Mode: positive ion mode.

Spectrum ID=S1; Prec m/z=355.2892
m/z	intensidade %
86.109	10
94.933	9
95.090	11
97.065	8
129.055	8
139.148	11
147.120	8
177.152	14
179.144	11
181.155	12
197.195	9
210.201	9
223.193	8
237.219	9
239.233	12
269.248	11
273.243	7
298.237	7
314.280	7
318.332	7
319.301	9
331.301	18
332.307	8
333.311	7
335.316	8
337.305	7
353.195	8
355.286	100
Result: Low-mass fragments fit 139.148 C10H19+. No confident formula. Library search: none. Elutes at 7.8 min.

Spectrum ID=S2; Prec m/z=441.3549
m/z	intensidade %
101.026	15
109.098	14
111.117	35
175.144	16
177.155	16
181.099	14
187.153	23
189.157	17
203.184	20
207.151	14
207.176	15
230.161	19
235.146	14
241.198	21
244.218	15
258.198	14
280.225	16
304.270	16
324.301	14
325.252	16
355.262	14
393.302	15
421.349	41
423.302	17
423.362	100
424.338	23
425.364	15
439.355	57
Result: Neutral losses: HF to 421.349. Low-mass fragments fit 111.117 C8H15+. No confident formula. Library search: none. Elutes at 7.8 min.

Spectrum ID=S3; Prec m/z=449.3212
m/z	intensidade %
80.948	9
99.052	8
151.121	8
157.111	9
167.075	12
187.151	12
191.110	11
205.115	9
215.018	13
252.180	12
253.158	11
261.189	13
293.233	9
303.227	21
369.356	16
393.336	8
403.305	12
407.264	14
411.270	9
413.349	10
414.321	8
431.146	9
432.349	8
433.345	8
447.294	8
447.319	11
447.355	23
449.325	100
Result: Neutral losses: HCl to 413.349, HPO3 to 369.356. No confident formula. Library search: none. Elutes at 7.8 min.

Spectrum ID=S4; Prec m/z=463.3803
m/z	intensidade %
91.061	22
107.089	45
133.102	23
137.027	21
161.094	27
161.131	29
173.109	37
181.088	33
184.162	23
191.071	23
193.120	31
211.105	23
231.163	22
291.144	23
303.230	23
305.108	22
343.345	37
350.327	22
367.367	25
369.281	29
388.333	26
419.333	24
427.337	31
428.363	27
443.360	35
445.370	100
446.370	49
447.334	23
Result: Tentative composition C29H51O4+. A better scan would help confirm this. Some main peaks are unassigned, so the spectrum may be mixed. Elutes at 7.9 min.

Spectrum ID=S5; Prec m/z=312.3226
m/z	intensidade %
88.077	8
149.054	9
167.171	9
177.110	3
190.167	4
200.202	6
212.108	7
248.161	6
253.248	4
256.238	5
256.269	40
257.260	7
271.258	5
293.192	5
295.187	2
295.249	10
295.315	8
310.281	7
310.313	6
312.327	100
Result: Tentative composition C20H42NO+. A better scan would help confirm this. Elutes at 8.0 min.

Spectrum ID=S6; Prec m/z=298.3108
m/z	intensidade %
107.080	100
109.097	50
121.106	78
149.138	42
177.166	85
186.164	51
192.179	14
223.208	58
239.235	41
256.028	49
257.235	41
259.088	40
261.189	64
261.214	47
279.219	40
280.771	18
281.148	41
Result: No confident formula. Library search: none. Elutes at 8.1 min.

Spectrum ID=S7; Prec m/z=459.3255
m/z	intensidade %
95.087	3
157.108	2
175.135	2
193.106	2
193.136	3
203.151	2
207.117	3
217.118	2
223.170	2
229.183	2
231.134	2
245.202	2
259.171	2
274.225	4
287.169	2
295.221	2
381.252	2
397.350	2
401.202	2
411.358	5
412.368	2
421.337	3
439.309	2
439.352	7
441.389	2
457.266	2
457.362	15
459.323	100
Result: Low-mass fragments fit 95.087 C7H11+. No confident formula. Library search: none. Elutes at 8.1 min.

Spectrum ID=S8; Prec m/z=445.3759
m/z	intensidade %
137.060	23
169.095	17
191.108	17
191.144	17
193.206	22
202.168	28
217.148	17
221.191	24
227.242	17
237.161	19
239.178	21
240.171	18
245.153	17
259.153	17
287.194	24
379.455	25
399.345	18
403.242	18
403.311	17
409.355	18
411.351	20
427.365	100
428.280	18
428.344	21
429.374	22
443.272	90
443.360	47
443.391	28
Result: Neutral losses: H2O to 427.365, 2 H2O to 409.355. No confident formula. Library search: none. Elutes at 8.3 min.

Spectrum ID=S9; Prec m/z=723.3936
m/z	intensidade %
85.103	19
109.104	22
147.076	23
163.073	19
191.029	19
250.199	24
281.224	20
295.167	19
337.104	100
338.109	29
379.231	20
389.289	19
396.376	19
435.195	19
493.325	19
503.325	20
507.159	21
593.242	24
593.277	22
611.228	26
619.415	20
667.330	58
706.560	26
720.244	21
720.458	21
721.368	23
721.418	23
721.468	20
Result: Neutral losses: C4H8 to 667.330. No confident formula. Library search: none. Elutes at 8.4 min.

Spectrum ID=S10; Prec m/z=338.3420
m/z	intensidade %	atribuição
95.083	4
97.058	1
97.102	4	C7H13+
98.060	2	C5H8NO+
109.100	2	C8H13+
111.081	2	C7H11O+
114.092	3	C6H12NO+
121.102	2	C9H13+
123.119	2
135.118	5	C10H15+
141.174	1
151.151	2
156.147	2
181.161	1
198.181	2
205.187	3
212.179	1
212.203	4	C13H26NO+
221.228	1	C16H29+
233.233	1
234.228	1
240.214	1
269.274	2
303.265	2
303.300	3
321.313	12	C22H41O+
322.292	2
338.343	100	C22H44NO+ precursor
Result: Tentatively the lipid FA 22:1 amide (C22H43NO, [M+H]+). Elutes at 8.4 min.

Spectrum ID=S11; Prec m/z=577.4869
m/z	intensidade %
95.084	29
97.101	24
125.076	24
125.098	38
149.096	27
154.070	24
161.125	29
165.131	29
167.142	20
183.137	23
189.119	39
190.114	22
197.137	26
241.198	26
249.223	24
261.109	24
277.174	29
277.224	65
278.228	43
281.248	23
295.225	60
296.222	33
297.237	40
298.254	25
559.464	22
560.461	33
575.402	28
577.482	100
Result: Tentative composition C36H65O5+. A better scan would help confirm this. Some main peaks are unassigned, so the spectrum may be mixed. Elutes at 8.4 min.

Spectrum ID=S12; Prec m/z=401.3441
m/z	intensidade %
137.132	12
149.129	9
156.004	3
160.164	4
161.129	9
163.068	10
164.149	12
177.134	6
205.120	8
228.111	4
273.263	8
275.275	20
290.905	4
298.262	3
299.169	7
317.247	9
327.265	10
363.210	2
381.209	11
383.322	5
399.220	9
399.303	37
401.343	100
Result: Tentative composition C27H45O2+. A better scan would help confirm this. Elutes at 8.6 min.

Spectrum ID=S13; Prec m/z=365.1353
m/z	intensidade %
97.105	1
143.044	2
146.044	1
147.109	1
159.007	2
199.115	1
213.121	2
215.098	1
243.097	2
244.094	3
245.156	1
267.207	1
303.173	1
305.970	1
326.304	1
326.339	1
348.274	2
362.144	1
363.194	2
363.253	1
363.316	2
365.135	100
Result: Tentative composition C20H22NaO5+. Another ion of the same compound would help confirm this. Elutes at 8.6 min.

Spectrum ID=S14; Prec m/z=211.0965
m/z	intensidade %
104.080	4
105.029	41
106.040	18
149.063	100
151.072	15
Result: Tentative composition C11H15O4+. Some main peaks are unassigned, so the spectrum may be mixed. Elutes at 8.7 min.

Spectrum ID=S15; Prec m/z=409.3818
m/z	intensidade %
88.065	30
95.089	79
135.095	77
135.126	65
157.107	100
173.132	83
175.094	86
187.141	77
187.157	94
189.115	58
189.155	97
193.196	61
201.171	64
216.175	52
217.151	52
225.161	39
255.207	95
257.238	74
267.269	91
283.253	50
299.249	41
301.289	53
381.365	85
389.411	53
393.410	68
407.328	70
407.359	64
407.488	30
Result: Tentative composition C30H49+. Another ion of the same compound would help confirm this. Some main peaks are unassigned, so the spectrum may be mixed. Elutes at 9.2 min.

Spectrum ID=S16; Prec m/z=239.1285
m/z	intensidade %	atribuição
95.070	17
105.036	19
106.036	17
163.074	100	C10H11O2+
164.081	10
175.115	16
183.911	6
193.103	19
Result: C13H19O4+; most likely C13H18O4 as [M+H]+. No structure assigned. Class: Benzene and substituted derivatives. A better scan would help confirm this. Elutes at 9.3 min.
Structure candidates for C13H18O4 [M+H]+, most likely first: 0.14 3-(3-hydroxypropoxy)propyl benzoate, O=C(OCCCOCCCO)c1ccccc1; 0.07 1-(2-hydroxypropoxy)propan-2-yl benzoate, CC(O)COCC(C)OC(=O)c1ccccc1; 0.05 1-(1-hydroxypropan-2-yloxy)propan-2-yl benzoate, CC(CO)OCC(C)OC(=O)c1ccccc1; 0.05 2-(2-hydroxypropoxy)propyl benzoate, CC(O)COC(C)COC(=O)c1ccccc1; 0.69 none of these

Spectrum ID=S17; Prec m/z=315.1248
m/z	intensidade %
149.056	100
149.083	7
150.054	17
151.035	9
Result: Tentative composition C18H19O5+. A better scan would help confirm this. Some main peaks are unassigned, so the spectrum may be mixed. Elutes at 9.4 min.

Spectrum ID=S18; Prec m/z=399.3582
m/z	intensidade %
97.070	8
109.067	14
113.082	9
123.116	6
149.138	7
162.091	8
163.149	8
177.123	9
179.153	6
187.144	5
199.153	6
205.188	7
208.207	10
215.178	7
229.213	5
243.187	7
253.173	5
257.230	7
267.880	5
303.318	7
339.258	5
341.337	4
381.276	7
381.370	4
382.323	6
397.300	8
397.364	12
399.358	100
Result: Low-mass fragments fit 163.149 C12H19+, 109.067 C7H9O+. No confident formula. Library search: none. Elutes at 9.6 min.

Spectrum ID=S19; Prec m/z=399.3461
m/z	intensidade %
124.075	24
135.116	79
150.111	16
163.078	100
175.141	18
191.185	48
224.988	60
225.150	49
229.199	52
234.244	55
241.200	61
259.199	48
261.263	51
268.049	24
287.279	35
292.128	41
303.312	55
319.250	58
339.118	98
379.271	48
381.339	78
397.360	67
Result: Neutral losses: H2O to 381.339. Low-mass fragments fit 150.111 C6H16NO3+. No confident formula. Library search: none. Elutes at 9.6 min.

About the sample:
Source given for the study: environmental samples
MS platform: maXis
Treatment: cadaver decomposition
Material: soil swab near human cadaver
Method: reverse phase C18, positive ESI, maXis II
Setting: temperate forest facility
Dataset: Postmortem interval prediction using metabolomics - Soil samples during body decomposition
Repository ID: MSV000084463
